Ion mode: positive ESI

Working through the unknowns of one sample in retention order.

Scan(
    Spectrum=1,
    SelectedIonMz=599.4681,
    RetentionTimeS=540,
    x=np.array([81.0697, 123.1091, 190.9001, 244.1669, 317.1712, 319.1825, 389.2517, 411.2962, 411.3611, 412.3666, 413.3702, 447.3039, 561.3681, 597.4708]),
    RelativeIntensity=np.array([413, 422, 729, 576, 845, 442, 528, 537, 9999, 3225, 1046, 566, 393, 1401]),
    ann=["C6H9+", "", "", "", "", "", "", "", "C29H47O+", "", "", "", "", ""]
)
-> Ion formula C38H63O5+; adduct and structure open. A better scan would help confirm this. Estimated probability 0.92.

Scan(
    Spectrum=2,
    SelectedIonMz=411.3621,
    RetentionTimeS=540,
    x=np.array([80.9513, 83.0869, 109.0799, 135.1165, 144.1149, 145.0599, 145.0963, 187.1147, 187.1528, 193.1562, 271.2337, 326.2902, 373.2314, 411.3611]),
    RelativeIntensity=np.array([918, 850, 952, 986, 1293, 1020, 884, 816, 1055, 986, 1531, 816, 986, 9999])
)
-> Best ion formula, uncertain: C29H47O+. A better scan would help confirm this.

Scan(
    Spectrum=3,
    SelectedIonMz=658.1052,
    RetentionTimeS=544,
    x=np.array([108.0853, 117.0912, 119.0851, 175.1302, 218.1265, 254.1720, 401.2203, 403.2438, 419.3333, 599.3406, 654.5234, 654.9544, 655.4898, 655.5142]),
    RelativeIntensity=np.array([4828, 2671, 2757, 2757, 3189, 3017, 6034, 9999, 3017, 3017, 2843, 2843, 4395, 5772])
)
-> Small ions: 119.0851 C9H11+, 117.0912 C6H13O2+.

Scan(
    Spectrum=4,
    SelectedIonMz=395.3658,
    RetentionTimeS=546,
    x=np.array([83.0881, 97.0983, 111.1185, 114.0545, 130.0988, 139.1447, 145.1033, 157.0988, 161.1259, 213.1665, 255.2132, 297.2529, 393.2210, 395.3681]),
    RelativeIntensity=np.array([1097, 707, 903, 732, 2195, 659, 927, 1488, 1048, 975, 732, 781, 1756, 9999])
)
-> Best ion formula, uncertain: C29H47+. A better scan would help confirm this.

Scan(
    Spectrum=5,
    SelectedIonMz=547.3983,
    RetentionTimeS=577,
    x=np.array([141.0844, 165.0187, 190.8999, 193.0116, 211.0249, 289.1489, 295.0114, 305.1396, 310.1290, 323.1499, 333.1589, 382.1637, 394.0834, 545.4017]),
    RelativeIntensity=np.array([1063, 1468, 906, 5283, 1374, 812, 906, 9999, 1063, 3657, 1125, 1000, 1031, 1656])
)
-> Ion C33H55O6+, likely [M+H]+ of C33H54O6; structure open.

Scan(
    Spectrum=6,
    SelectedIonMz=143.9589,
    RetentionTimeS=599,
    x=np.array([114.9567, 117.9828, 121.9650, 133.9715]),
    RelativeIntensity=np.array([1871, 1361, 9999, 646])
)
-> Likely inorganic or metal-containing ion. Estimated probability 0.65.

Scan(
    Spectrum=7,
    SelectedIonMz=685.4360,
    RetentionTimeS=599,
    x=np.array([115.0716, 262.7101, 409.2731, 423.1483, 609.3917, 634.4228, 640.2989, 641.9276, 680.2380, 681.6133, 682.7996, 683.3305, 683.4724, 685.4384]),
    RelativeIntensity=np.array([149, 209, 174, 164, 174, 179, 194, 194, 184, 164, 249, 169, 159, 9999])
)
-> Ion formula C42H63NaO4P+; adduct and structure open. This ion alone may not settle the call.

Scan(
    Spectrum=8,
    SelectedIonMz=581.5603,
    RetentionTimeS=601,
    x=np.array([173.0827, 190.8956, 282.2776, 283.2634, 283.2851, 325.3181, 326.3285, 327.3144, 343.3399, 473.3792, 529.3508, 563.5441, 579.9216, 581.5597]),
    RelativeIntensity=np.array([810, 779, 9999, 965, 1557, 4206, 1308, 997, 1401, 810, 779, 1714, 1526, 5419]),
    ann=["", "", "C18H36NO+", "C18H35O2+", "", "", "", "", "", "", "", "", "", "precursor"]
)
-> Best ion formula, uncertain: C36H73N2O3+. Estimated probability 0.83.

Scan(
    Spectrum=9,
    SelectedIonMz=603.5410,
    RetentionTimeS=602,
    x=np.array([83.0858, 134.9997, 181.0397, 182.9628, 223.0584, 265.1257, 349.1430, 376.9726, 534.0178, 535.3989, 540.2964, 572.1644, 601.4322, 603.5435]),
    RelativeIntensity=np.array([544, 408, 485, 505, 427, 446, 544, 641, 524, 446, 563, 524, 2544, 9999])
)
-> Best ion formula, uncertain: C36H72N2NaO3+. This ion alone may not settle the call.

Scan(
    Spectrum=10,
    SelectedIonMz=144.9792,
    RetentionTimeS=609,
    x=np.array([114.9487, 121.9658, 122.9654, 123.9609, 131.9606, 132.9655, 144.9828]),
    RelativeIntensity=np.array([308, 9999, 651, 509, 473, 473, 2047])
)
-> Likely inorganic or metal-containing ion. Estimated probability 0.80.

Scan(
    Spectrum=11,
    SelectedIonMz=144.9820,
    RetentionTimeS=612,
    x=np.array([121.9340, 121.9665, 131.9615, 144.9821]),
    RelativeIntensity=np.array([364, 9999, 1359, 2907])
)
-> Likely inorganic or metal-containing ion. Estimated probability 0.80.

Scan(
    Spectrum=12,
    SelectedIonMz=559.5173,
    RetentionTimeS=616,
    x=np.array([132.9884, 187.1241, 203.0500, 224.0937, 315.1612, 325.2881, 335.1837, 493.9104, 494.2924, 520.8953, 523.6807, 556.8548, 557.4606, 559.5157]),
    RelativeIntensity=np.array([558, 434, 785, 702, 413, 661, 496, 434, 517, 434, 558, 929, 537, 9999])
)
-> Best ion formula, uncertain: C34H68N2NaO2+. This ion alone may not settle the call.
